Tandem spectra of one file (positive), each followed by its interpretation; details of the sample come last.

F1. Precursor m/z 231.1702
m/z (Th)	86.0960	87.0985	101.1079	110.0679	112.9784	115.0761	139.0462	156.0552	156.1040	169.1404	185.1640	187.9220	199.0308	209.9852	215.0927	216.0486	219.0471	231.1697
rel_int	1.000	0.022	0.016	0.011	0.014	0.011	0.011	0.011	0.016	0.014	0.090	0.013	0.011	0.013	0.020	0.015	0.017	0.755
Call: Ion C11H23N2O3+, likely [M+H]+ of C11H22N2O3; structure open. A better scan would help confirm this. Elutes at 0.7 min.
Ranked candidates for C11H22N2O3 [M+H]+: CCCCNCC(=O)NC(C(=O)O)C(C)C 30%; Leucylvaline, CC(C)CC(N)C(=O)NC(C(=O)O)C(C)C 11%; H-Ile-Val-OH, CCC(C)C(N)C(=O)NC(C(=O)O)C(C)C 6%; Valylleucine, CC(C)CC(NC(=O)C(N)C(C)C)C(=O)O 4%; not listed 49%
Fragment ions: 86.0960: C5H12N+; 185.1640: C10H21N2O+; 231.1697: C11H23N2O3+ precursor

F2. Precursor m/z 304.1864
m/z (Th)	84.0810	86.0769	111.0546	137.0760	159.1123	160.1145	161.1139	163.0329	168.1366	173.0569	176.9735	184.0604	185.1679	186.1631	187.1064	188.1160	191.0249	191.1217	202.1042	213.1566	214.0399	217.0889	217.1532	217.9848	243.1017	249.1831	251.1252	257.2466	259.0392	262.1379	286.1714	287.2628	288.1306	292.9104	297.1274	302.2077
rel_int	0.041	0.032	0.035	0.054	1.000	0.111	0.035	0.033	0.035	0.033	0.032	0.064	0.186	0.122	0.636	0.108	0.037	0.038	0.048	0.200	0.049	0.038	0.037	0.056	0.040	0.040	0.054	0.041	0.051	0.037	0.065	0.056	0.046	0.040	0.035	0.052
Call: Tentative composition C13H26N3O5+. Likely class: Carboxylic acids and derivatives. Elutes at 0.9 min.
Ranked candidates for C13H25N3O5 [M+H]+: Ser-Val-Val, CC(C)C(NC(=O)C(NC(=O)C(N)CO)C(C)C)C(=O)O 23%; not listed 77%
Fragment ions: 84.0810: C5H10N+; 159.1123: C7H15N2O2+; 187.1064: C8H15N2O3+

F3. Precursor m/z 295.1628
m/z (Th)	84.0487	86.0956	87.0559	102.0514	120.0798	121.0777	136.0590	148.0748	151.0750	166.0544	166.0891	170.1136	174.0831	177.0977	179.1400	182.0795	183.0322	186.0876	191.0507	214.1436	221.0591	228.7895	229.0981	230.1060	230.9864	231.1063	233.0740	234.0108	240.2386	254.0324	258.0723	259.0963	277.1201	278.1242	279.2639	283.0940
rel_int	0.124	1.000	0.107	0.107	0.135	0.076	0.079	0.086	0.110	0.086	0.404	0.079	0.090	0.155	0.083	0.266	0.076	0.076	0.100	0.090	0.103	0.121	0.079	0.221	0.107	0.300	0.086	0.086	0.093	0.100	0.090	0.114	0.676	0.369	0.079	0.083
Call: Tentative composition C13H24N2NaO4+. Elutes at 1.0 min.

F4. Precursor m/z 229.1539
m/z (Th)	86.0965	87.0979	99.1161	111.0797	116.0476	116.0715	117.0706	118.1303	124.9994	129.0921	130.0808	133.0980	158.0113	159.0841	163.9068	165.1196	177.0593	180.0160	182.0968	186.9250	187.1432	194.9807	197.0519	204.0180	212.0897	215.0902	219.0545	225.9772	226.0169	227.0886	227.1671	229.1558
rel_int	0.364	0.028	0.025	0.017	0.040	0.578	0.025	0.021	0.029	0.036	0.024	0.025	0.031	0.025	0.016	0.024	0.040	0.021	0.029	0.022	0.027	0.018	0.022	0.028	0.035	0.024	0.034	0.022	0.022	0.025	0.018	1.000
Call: Composition C11H21N2O3+; not identified further. A better scan would help confirm this. Elutes at 1.0 min.

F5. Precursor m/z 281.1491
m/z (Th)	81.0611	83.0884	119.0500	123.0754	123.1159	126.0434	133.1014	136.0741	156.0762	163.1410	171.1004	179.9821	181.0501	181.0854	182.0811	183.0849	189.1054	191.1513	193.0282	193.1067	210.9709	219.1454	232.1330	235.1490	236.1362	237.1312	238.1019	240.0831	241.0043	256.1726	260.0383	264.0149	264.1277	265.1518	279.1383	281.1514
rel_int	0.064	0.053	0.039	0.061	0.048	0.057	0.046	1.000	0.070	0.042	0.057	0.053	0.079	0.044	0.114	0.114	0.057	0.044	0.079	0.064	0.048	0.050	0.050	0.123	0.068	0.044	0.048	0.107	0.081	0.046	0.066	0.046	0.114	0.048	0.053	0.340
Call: Ion C14H21N2O4+, likely [M+H]+ of C14H20N2O4; structure open. Elutes at 0.6 min.

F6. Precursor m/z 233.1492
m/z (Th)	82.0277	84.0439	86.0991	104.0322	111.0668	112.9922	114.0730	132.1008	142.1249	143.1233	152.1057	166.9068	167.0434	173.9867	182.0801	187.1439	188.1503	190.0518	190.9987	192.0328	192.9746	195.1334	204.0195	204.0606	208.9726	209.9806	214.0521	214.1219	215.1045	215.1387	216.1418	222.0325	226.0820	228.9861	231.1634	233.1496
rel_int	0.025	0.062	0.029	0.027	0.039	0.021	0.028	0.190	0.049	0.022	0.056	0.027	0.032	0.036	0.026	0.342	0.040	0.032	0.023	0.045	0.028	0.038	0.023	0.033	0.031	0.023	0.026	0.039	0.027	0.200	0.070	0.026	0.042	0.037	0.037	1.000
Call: Ion C10H21N2O4+, likely [M+H]+ of C10H20N2O4; structure open. Elutes at 0.6 min.
Ranked candidates for C10H20N2O4 [M+H]+: 2-[(3-amino-2-hydroxybutanoyl)amino]-4-methylpentanoic acid, CC(C)CC(NC(=O)C(O)C(C)N)C(=O)O 10%; Threonylleucine, CC(C)CC(NC(=O)C(N)C(C)O)C(=O)O 5%; not listed 85%
Fragment ions: 82.0277: C4H4NO+; 84.0439: C4H6NO+; 132.1008: C6H14NO2+; 187.1439: C9H19N2O2+; 195.1334: C7H19N2O4+; 215.1387: C10H19N2O3+; 233.1496: C10H21N2O4+ precursor

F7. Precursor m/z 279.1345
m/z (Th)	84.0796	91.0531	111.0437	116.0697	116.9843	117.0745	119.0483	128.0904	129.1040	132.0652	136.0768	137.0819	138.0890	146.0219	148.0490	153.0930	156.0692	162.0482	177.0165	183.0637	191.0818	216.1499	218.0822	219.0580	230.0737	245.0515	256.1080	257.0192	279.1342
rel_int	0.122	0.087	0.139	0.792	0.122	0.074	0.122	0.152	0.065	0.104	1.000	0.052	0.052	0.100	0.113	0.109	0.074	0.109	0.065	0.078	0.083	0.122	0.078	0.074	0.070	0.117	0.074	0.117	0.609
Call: Composition C14H19N2O4+; not identified further. A better scan would help confirm this. Elutes at 0.7 min.

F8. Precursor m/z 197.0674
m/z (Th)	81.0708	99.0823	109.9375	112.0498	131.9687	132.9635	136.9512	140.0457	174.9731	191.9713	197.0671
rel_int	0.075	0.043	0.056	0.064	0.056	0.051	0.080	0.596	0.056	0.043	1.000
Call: [M+H]+ of C7H8N4O3; best candidate, uncertain: 1,7-dimethyluric acid, Cn1c(=O)[nH]c2[nH]c(=O)n(C)c2c1=O. Elutes at 0.8 min.
Ranked candidates for C7H8N4O3 [M+H]+: 1,7-dimethyluric acid, Cn1c(=O)[nH]c2[nH]c(=O)n(C)c2c1=O 55%; 1,9-dimethyluric acid, Cn1c(=O)[nH]c2c([nH]c(=O)n2C)c1=O 6%; not listed 39%
Fragment ions: 112.0498: C4H6N3O+; 140.0457: C5H6N3O2+; 197.0671: C7H9N4O3+ precursor

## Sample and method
Organism: Homo sapiens
Instrument: maXis
Material: feces
Extract: methanol-water (1:1)
Method: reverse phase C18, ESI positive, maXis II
Clinical group: liver cirrhosis
Data set: twin study
